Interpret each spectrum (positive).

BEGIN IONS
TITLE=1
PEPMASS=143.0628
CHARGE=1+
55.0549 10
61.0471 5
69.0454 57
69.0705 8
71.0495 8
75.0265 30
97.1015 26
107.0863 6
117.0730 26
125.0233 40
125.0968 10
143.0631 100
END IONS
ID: Best ion formula, uncertain: C6H11N2S+. A better scan would help confirm this. Retention 636 s.

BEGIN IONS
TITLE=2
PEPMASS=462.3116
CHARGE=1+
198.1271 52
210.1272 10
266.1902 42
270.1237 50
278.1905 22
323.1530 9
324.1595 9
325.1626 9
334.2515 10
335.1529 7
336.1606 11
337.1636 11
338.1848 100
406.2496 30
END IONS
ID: Likely echinulin, C=CC(C)(C)c1[nH]c2c(CC=C(C)C)cc(CC=C(C)C)cc2c1CC1N=C(O)C(C)N=C1O (C29H39N3O2, [M+H]+). Class: Carboxylic acids and derivatives. Estimated probability 0.81. Retention 638 s.
Peak assignments: 198.1271 C14H16N+; 210.1272 C15H16N+; 266.1902 C19H24N+ (loss of C10H16N2O2); 270.1237 C15H16N3O2+ (loss of C14H24); 278.1905 C20H24N+ (loss of C9H16N2O2); 334.2515 C24H32N+ (loss of C5H8N2O2); 338.1848 C20H24N3O2+ (loss of C9H16); 406.2496 C25H32N3O2+ (loss of C4H8)
Structure candidates for C29H39N3O2 [M+H]+, most likely first: 0.81 echinulin, C=CC(C)(C)c1[nH]c2c(CC=C(C)C)cc(CC=C(C)C)cc2c1CC1N=C(O)C(C)N=C1O; 0.04 C=CC(C)(C)c1[nH]c2cc(CC=C(C)C)c(CC=C(C)C)cc2c1CC1NC(=O)C(C)NC1=O; 0.15 not listed

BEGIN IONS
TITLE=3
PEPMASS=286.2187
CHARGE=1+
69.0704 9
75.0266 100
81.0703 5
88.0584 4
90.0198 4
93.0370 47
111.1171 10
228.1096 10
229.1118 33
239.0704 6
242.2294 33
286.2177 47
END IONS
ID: Neutral losses: CO2 to 242.2294. By mass alone: 111.1171 C8H15+, 69.0704 C5H9+. No formula scored well. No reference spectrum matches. Retention 641 s.

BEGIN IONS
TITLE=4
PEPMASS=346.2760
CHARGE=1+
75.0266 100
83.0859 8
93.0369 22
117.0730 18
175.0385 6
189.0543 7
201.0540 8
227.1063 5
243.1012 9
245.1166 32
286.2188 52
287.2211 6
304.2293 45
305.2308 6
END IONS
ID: Neutral losses: C3H6 to 304.2293. By mass alone: 83.0859 C6H11+. Formula candidates: C19H40NO2S+ (51% of fragment height). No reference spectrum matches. Retention 642 s.

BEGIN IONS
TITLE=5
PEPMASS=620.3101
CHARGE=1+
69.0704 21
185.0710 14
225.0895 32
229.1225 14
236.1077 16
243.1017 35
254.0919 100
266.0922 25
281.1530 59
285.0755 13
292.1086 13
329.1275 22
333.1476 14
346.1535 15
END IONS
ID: Tentatively C=CC(C)(C)c1[nH]c2ccccc2c1C=C1NC(=O)C2(CC(C)C=CC2C=Cc2c(O)cc(CC=C(C)C)c(O)c2C=O)NC1=O or a related isomer (C38H41N3O5, [M+H]+). Estimated probability 0.52. Retention 642 s.
Peak assignments: 69.0704 C5H9+; 185.0710 C11H9N2O+; 225.0895 C13H11N3O+•; 229.1225 C15H17O2+; 236.1077 C16H14NO+; 243.1017 C15H15O3+; 254.0919 C14H12N3O2+; 266.0922 C15H12N3O2+; 281.1530 C19H21O2+; 285.0755 C16H13O5+; 292.1086 C17H14N3O2+; 329.1275 C21H17N2O2+; 333.1476 C22H21O3+; 346.1535 C21H20N3O2+
Structure candidates for C38H41N3O5 [M+H]+, most likely first: 0.25 C=CC(C)(C)c1[nH]c2ccccc2c1C=C1NC(=O)C2(CC(C)C=CC2C=Cc2c(O)cc(CC=C(C)C)c(O)c2C=O)NC1=O; 0.11 C=CC(C)(C)c1[nH]c2ccccc2c1C=C1NC(=O)C2(CC(C=Cc3c(O)cc(CC=C(C)C)c(O)c3C=O)C=CC2C)NC1=O; 0.64 not listed

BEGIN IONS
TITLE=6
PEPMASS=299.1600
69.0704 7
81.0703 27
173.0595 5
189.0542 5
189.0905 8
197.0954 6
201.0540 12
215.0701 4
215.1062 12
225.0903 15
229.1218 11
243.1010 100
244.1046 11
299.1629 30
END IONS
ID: By mass alone: 81.0703 C6H9+, 69.0704 C5H9+. No formula scored well. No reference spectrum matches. Retention 644 s.

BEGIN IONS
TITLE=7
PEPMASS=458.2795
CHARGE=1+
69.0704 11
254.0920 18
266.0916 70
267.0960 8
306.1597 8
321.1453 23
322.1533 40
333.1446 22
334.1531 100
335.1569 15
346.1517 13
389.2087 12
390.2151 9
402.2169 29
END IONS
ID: Best ion formula, uncertain: C29H36N3O2+. Another ion of the same compound would help confirm this. Retention 644 s.

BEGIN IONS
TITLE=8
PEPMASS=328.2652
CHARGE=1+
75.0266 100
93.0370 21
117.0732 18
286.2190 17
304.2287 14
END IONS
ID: Neutral losses: C3H6 to 286.2190. Formula candidates: C19H38NOS+ (67% of fragment height). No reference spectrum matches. Retention 644 s.

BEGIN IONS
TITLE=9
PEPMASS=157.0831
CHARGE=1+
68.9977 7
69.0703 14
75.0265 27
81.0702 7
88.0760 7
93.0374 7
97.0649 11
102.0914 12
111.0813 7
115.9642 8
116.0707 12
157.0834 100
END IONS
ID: The ion is C6H14NaO3+. Another ion of the same compound would help confirm this. Retention 645 s.

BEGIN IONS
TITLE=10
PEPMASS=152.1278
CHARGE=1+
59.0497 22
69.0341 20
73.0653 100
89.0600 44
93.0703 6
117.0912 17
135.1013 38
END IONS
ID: Likely 2-(2-Ethoxyethoxy)ethanol, CCOCCOCCO (C6H14O3, [M+NH4]+). Estimated probability 0.78. Retention 645 s.
Peak assignments: 59.0497 C3H7O+ (loss of C3H11NO2); 69.0341 C4H5O+ (loss of C2H13NO2); 73.0653 C4H9O+ (loss of C2H9NO2); 89.0600 C4H9O2+ (loss of C2H9NO); 117.0912 C6H13O2+ (loss of H2O + NH3); 135.1013 C6H15O3+ (loss of NH3)
Structure candidates for C6H14O3 [M+NH4]+, most likely first: 0.78 2-(2-Ethoxyethoxy)ethanol, CCOCCOCCO; 0.22 not listed

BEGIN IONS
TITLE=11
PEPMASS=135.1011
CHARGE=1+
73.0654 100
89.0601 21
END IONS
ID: Likely 2-(2-Ethoxyethoxy)ethanol, CCOCCOCCO (C6H14O3, [M+H]+). Estimated probability 0.80. Retention 647 s.
Peak assignments: 73.0654 C4H9O+ (loss of C2H6O2); 89.0601 C4H9O2+ (loss of C2H6O)
Structure candidates for C6H14O3 [M+H]+, most likely first: 0.80 2-(2-Ethoxyethoxy)ethanol, CCOCCOCCO; 0.20 not listed

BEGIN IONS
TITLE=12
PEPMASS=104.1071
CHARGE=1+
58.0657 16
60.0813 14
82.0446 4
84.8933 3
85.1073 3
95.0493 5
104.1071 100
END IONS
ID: Tentatively Choline, C[N+](C)(C)CCO or a related isomer (C5H14NO, [M]+). Class: Organonitrogen compounds. Estimated probability 0.59. Retention 648 s.
Peak assignments: 58.0657 C3H8N+ (loss of C2H6O); 60.0813 C3H10N+ (loss of C2H4O); 104.1071 C5H14NO+ (precursor)
Structure candidates for C5H14NO [M]+, most likely first: 0.49 Choline, C[N+](C)(C)CCO; 0.51 not listed

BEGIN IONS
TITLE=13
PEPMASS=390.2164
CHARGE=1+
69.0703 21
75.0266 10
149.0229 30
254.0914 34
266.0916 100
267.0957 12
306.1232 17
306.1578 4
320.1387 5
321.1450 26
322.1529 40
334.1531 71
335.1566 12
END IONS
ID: Likely formula C24H27N3O2 ([M+H]+, ion C24H28N3O2+). A better scan would help confirm this. Estimated probability 0.92. Retention 649 s.
Peak assignments: 69.0703 C5H9+; 254.0914 C14H12N3O2+ (loss of C10H16); 266.0916 C15H12N3O2+ (loss of C9H16); 306.1232 C18H16N3O2+ (loss of C6H12); 320.1387 C19H18N3O2+ (loss of C5H10)

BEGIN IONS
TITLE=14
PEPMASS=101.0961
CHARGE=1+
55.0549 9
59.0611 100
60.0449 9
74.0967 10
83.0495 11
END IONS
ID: Best ion formula, uncertain: C6H13O+. A better scan would help confirm this. Some main peaks are unassigned, so the spectrum may be mixed. Retention 649 s.

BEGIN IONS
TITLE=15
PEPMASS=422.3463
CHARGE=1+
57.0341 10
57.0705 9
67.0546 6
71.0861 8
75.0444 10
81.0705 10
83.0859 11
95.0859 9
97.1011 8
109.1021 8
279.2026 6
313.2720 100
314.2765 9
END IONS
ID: The ion is C22H48NO6+. Retention 650 s.

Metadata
The study covers: Bacteria, Fungi
MS platform: Q Exactive Plus
Setting: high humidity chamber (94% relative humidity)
Material: building material coupon swab
Title: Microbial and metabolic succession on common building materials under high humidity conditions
Tags: metabolomics, built environment
